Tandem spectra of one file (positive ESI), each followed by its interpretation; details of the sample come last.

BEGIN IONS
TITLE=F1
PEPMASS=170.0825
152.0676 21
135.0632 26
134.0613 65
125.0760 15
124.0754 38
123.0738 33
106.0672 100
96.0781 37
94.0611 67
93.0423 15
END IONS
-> Ion formula C8H12NO3+; adduct and structure open. Much of the strong signal is not assigned to this ion. It comes off at 2.1 min.

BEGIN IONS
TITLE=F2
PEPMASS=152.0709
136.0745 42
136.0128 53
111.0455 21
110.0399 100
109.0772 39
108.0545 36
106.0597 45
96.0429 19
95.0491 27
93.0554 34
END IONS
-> Ion C8H10NO2+, likely [M+H]+ of C8H9NO2; structure open. Much of the strong signal is not assigned to this ion. It comes off at 2.1 min.

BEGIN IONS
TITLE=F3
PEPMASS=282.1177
263.1676 19
155.0802 100 C7H11N2O2+ loss of C4H5N3O2
136.0561 73
127.0872 45 C6H11N2O+ loss of C5H5N3O3
124.1165 17
112.0320 19
109.0337 19
99.0904 30 C5H11N2+ loss of C6H5N3O4
98.0568 69
94.0358 36
END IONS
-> Ion C11H16N5O4+, likely [M+H]+ of C11H15N5O4; structure open. This scan alone may not settle the call. It comes off at 3.0 min.
Structure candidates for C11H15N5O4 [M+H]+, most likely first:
- 3'-O-Methyladenosine, COC1C(CO)OC(n2cnc3c(N)ncnc32)C1O (8%)
- CC1(O)C(CO)OC(n2cnc3c(N)ncnc32)C1O (3%)
- CC1(CO)OC(n2cnc3c(N)ncnc32)C(O)C1O (3%)
- other (86%)

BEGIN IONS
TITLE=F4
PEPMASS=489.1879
342.0067 2
335.0006 3
267.0771 4
245.0965 21
182.0944 4
181.0987 52
153.1072 6
136.0722 2
125.0706 100 C6H9N2O+
114.0501 2
END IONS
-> Best ion formula, uncertain: C20H33N4O6S2+. It comes off at 3.5 min.
Structure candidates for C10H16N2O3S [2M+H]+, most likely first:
- Cyclo(L-Pro-OMet), C[S+]([O-])CCC1NC(=O)C2CCCN2C1=O (30%)
- other (70%)

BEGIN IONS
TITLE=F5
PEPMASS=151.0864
134.0821 12
118.0254 9
107.0486 100 C7H7O+ loss of CH4N2
97.1278 7
END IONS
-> Ion C8H11N2O+, likely [M+H]+ of C8H10N2O; structure open. It comes off at 3.8 min.

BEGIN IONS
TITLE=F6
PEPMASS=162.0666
121.0528 12
120.0554 100 C6H6N3+ loss of C2H2O
114.1244 10
105.0651 20
103.0598 12
101.9651 3
93.0355 9
END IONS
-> Ion C8H8N3O+, likely [M+H]+ of C8H7N3O; structure open. This scan alone may not settle the call. It comes off at 4.0 min.
Structure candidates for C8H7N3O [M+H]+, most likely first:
- 4-Acetylimidazo[4,5-c]pyridine, CC(=O)c1nccc2nc[nH]c12 (10%)
- 1-(7H-pyrrolo[2,3-d]pyrimidin-2-yl)ethanone, CC(=O)c1ncc2cc[nH]c2n1 (4%)
- other (86%)

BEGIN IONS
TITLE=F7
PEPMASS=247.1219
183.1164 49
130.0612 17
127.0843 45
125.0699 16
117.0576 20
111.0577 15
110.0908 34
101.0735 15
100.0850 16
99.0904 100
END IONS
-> Best ion formula, uncertain: C17H15N2+. Much of the strong signal is not assigned to this ion. It comes off at 4.1 min.

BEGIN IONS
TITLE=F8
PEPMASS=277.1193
277.1197 66 C14H17N2O4+ precursor
137.0775 3
136.0754 18 C8H10NO+ loss of C6H7NO3
119.0452 13 C3H7N2O3+ loss of C11H10O
108.0481 13
107.0490 100 C7H7O+ loss of C7H10N2O3
98.0474 5
94.0368 4
92.0531 4
91.0496 14 C2H7N2O2+ loss of C12H10O2
END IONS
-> Tentatively cyclo(3-Hydroxy-Pro-Tyr), O=C1NC(Cc2ccc(O)cc2)C(=O)N2CC(O)CC12 or a related isomer (C14H16N2O4, [M+H]+). Class: Carboxylic acids and derivatives. It comes off at 4.3 min.
Structure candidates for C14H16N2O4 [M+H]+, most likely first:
- cyclo(3-Hydroxy-Pro-Tyr), O=C1NC(Cc2ccc(O)cc2)C(=O)N2CC(O)CC12 (43%)
- other (57%)

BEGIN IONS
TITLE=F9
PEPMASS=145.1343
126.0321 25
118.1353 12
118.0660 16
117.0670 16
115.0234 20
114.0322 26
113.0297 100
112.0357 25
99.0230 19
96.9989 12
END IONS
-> Best ion formula, uncertain: C7H17N2O+. This scan alone may not settle the call. Much of the strong signal is not assigned to this ion. It comes off at 4.3 min.

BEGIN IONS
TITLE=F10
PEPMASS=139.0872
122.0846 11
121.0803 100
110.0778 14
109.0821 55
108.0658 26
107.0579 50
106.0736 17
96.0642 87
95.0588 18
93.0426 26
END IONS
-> Best ion formula, uncertain: C7H11N2O+. This scan alone may not settle the call. Much of the strong signal is not assigned to this ion. It comes off at 4.4 min.

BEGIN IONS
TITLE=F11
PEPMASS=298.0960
282.1313 20
279.0811 24
137.0534 24
136.0610 100 C5H6N5+ loss of C6H10O3S
119.0429 20
111.0524 21
109.0240 19
105.0680 19 C8H9+ loss of C3H7N5O3S
103.0544 21 C8H7+ loss of C3H9N5O3S
97.0937 22
END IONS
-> Best ion formula, uncertain: C11H16N5O3S+. This scan alone may not settle the call. It comes off at 4.6 min.

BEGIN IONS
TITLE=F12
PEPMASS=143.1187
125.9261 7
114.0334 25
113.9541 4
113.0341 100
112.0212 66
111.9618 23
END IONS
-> Best ion formula, uncertain: C7H15N2O+. This scan alone may not settle the call. Much of the strong signal is not assigned to this ion. It comes off at 4.9 min.

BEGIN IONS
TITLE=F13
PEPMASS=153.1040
135.0920 100 C8H11N2+ loss of H2O
124.1044 11
123.0883 75
122.0835 57
121.0725 20
109.0742 13 C6H9N2+ loss of C2H4O
108.0692 24
107.0592 41 C6H7N2+ loss of C2H6O
95.0587 33 C5H7N2+ loss of C3H6O
93.0552 12
END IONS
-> Ion C8H13N2O+, likely [M+H]+ of C8H12N2O; structure open. This scan alone may not settle the call. It comes off at 5.2 min.
Structure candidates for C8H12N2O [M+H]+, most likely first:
- 2-(3,6-dimethylpyrazin-2-yl)ethanol, Cc1cnc(C)c(CCO)n1 (28%)
- 2-(5,6-dimethylpyrazin-2-yl)ethanol, Cc1ncc(CCO)nc1C (6%)
- Cc1cnc(CCO)c(C)n1 (in silico) (5%)
- other (61%)

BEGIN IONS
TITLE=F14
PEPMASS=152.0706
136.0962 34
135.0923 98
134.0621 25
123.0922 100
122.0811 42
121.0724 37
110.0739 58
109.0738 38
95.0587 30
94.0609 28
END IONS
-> Best ion formula, uncertain: C8H10NO2+. Much of the strong signal is not assigned to this ion. It comes off at 5.4 min.

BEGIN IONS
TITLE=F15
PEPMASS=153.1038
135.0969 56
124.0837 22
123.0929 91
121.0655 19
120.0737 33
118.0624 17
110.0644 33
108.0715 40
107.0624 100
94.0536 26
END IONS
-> Best ion formula, uncertain: C8H13N2O+. This scan alone may not settle the call. Much of the strong signal is not assigned to this ion. It comes off at 6.2 min.

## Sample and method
Organism or sample type: Bacteria (unidentified marine isolate)
Instrument: micrOTOF-Q II
Preparation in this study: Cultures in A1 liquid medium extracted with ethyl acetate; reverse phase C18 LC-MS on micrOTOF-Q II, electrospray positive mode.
Sample metadata: medium: A1 liquid medium; method: C18 reverse phase, ESI positive, micrOTOF-Q II; extract: ethyl acetate; insecticidal activity class: C; setting: cnidarian-associated; material: bacterial culture extract
Title: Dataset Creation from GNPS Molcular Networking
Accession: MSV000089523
